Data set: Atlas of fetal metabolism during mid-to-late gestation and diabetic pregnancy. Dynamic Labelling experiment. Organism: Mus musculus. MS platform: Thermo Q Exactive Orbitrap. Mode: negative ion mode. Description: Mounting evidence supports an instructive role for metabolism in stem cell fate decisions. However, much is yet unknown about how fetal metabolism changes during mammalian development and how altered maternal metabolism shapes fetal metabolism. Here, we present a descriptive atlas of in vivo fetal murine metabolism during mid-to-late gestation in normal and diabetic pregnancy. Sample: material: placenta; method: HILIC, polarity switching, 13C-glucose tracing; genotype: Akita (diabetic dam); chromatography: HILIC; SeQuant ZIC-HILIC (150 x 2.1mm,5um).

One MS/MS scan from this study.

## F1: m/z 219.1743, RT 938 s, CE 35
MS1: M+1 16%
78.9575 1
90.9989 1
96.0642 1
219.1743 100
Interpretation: Best ion formula, uncertain: C15H23O-.
